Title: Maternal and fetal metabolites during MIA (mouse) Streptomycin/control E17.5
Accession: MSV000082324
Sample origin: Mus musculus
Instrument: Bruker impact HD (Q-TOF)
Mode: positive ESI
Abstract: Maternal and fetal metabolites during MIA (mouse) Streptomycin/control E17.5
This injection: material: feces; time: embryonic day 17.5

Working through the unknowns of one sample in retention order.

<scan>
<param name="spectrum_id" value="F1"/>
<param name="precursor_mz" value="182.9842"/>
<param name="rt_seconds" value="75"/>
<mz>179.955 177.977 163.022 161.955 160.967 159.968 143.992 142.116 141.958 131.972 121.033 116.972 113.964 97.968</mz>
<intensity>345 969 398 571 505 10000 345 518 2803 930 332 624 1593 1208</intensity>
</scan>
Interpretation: Reads as inorganic or metal-containing ion.

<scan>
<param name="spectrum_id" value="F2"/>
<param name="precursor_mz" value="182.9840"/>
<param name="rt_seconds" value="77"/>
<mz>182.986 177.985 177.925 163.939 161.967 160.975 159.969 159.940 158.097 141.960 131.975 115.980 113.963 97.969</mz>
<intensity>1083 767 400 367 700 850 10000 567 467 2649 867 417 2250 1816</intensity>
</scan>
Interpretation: Reads as inorganic or metal-containing ion.

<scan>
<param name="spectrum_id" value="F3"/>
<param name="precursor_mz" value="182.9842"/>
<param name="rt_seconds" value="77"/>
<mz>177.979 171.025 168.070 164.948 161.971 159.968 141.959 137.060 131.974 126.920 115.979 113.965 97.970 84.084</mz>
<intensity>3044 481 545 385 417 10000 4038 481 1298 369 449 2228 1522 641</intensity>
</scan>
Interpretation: Reads as inorganic or metal-containing ion.

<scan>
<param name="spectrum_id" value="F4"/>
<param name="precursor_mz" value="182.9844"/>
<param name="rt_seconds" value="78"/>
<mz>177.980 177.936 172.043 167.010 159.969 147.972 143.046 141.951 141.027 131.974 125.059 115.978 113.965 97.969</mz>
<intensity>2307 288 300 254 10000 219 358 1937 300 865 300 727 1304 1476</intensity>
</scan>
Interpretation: Reads as inorganic or metal-containing ion.

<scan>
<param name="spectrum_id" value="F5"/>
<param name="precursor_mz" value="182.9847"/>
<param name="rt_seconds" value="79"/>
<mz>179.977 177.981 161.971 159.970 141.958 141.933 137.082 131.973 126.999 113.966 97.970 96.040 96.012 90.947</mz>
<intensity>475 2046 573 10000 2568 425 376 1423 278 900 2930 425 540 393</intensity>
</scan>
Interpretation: Reads as inorganic or metal-containing ion.

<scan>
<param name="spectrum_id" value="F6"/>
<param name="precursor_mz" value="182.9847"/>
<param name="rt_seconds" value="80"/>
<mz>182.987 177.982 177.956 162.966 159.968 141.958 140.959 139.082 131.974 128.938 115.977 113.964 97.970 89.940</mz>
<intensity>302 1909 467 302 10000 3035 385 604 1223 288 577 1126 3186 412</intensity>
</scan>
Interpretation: Reads as inorganic or metal-containing ion.

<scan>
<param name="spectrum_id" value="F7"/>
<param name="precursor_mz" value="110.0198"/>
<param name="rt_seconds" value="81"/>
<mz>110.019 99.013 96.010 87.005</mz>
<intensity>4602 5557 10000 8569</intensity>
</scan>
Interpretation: Likely magnesium adduct ion: MgC2H4N3O+. This scan alone may not settle the call.

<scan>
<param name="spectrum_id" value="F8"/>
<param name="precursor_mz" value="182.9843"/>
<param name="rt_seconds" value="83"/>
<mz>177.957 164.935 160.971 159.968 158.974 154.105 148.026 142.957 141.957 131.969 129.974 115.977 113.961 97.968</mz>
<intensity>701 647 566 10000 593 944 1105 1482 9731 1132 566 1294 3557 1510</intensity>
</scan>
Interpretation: Reads as inorganic or metal-containing ion.

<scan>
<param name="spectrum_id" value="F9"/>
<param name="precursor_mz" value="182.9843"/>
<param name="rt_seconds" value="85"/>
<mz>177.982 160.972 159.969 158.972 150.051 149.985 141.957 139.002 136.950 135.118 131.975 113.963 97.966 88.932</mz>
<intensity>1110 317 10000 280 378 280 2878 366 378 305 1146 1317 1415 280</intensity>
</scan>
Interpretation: Reads as inorganic or metal-containing ion.

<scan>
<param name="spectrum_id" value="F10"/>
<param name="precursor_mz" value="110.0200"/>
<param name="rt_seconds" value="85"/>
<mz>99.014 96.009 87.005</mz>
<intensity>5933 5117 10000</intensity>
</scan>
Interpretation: Likely magnesium adduct ion: MgC2H4N3O+. This scan alone may not settle the call.

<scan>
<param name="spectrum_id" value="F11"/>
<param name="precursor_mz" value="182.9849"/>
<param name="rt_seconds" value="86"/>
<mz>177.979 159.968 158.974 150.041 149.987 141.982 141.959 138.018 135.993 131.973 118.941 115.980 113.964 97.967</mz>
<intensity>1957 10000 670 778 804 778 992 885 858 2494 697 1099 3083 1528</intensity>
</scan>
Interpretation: Reads as inorganic or metal-containing ion.

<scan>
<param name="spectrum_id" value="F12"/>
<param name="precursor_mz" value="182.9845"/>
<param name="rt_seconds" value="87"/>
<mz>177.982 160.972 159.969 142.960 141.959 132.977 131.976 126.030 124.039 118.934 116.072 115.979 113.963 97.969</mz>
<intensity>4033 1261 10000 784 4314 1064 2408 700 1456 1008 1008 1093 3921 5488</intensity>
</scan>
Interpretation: Reads as inorganic or metal-containing ion.

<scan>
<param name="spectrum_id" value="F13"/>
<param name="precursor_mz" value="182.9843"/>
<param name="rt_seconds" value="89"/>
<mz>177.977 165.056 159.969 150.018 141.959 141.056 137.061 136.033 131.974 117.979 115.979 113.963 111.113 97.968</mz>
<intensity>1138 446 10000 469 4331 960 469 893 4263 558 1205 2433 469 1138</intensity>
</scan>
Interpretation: Reads as inorganic or metal-containing ion.

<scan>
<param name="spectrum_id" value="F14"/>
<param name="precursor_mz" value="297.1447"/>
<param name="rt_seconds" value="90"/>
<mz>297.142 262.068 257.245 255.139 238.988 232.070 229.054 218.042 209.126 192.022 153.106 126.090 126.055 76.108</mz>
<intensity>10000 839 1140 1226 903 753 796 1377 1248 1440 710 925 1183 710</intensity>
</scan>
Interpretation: Best ion formula, uncertain: C14H21N2O5+. The call may need more than this one scan.

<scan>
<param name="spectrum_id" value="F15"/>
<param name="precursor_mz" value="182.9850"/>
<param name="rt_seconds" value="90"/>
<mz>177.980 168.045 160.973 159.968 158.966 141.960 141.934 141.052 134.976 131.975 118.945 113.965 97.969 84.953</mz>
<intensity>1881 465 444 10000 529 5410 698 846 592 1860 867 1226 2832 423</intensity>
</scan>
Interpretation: Reads as inorganic or metal-containing ion.

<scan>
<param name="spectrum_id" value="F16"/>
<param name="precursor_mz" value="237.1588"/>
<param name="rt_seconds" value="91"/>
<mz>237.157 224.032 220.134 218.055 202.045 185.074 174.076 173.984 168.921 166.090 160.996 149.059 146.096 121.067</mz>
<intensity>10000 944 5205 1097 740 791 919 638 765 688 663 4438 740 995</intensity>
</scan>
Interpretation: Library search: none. Ranked ion formulas (unconfirmed): C13H21N2O2+ 0.64. Top candidate: [M+H]+ of C13H20N2O2. Losses from the precursor: C3H9NO2 to 146.096. Low-mass fragments fit 146.096 C10H12N+.

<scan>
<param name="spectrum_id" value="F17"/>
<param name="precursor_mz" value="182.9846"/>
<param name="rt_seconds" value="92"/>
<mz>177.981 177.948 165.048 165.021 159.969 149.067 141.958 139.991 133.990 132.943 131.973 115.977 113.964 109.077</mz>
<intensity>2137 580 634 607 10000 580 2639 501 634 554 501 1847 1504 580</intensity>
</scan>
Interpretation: Reads as inorganic or metal-containing ion.

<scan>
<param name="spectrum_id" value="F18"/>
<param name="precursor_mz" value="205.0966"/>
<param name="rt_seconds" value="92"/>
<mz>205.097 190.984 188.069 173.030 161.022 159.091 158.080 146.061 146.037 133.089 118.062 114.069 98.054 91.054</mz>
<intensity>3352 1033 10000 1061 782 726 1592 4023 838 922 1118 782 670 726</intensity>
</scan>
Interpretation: Peaks explained: 159.091 C10H11N2+, 146.061 C9H8NO+, 91.054 C7H7+. Likely formula C11H12N2O2 ([M+H]+, ion C11H13N2O2+).

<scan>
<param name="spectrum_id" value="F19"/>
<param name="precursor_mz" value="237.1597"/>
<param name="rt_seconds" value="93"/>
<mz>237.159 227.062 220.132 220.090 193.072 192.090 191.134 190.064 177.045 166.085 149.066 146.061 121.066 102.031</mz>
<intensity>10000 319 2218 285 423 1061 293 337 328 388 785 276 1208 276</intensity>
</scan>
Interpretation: Fragments: 220.132 C13H18NO2+, 166.085 C9H12NO2+. Best ion formula, uncertain: C13H21N2O2+.

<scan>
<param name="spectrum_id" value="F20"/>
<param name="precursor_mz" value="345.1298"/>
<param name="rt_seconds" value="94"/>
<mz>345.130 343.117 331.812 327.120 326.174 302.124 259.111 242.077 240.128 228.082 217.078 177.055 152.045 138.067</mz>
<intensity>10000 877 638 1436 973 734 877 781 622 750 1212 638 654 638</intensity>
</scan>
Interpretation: Best ion formula, uncertain: C17H22NaO6+.

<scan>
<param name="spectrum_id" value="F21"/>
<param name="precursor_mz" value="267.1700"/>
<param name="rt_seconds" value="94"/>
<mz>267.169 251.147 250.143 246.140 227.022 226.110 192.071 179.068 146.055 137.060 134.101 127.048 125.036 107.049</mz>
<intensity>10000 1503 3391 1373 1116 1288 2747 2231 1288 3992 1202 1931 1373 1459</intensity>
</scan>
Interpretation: Fragment formulas: 250.143 C14H20NO3+, 137.060 C8H9O2+, 107.049 C7H7O+. Likely formula C14H22N2O3 ([M+H]+, ion C14H23N2O3+).

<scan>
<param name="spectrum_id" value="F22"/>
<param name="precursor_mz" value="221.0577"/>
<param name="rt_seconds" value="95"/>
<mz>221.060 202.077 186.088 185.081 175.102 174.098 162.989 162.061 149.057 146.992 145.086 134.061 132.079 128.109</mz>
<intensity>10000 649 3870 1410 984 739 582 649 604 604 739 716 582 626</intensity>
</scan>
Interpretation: The ion is C10H10ClN4+. This scan alone may not settle the call.

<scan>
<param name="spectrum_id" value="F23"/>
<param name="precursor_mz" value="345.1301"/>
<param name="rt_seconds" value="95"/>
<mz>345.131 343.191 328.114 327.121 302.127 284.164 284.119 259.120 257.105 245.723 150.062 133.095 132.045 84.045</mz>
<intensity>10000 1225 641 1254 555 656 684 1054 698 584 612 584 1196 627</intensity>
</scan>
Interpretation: Best ion formula, uncertain: C17H22NaO6+.

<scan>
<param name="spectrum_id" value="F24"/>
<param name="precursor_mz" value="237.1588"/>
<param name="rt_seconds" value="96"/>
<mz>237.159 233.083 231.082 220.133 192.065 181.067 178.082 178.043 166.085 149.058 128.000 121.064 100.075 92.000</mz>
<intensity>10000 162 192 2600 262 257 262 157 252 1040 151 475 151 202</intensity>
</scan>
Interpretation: Fragments: 220.133 C13H18NO2+, 121.064 C8H9O+. Likely formula C13H20N2O2 ([M+H]+, ion C13H21N2O2+).

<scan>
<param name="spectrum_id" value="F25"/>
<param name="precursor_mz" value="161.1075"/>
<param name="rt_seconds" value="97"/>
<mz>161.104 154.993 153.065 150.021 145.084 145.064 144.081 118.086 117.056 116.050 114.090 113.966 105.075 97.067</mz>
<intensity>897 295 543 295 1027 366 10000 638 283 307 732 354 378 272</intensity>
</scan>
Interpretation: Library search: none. Ranked ion formulas (unconfirmed): C10H13N2+ 0.71. Top candidate: [M+H]+ of C10H12N2. Losses from the precursor: NH3 to 144.081. Low-mass fragments fit 144.081 C10H10N+.

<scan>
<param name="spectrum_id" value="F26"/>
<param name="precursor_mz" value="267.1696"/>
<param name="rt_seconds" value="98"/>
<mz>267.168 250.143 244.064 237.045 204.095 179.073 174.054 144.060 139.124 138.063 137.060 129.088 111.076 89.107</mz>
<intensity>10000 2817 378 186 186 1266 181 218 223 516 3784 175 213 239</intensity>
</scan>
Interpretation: Likely formula C14H22N2O3 ([M+H]+, ion C14H23N2O3+). This scan alone may not settle the call.
Ranked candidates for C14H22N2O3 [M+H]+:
COc1cc(CCC(=O)NCCCCN)ccc1O: 0.11
something else: 0.89

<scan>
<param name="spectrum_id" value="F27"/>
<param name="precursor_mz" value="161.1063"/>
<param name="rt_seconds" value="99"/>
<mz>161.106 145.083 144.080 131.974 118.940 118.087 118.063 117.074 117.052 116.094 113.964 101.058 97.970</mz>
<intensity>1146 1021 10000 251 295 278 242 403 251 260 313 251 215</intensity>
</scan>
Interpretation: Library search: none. Ranked ion formulas (unconfirmed): C10H13N2+ 0.86. Top candidate: [M+H]+ of C10H12N2. Losses from the precursor: NH3 to 144.080. Low-mass fragments fit 144.080 C10H10N+.

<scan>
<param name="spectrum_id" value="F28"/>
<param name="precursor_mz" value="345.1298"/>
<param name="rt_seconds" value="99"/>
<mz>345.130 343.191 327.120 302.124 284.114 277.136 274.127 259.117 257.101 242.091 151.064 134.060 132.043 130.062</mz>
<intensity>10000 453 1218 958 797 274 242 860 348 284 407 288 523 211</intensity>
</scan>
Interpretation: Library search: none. Formula: undetermined. Losses from the precursor: H2O to 327.120, HNCO to 302.124.

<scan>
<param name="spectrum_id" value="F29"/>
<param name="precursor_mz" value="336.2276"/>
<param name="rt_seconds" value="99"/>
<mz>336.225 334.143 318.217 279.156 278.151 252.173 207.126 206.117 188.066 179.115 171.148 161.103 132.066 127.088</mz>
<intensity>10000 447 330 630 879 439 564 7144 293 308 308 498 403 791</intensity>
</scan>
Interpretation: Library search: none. Ranked ion formulas (unconfirmed): C18H30N3O3+ 0.83. Top candidate: [M+H]+ of C18H29N3O3. If C18H30N3O3+: assigned ions: 318.217 C18H28N3O2+, 278.151 C14H20N3O3+, 206.117 C12H16NO2+, 132.066 C5H10NO3+.
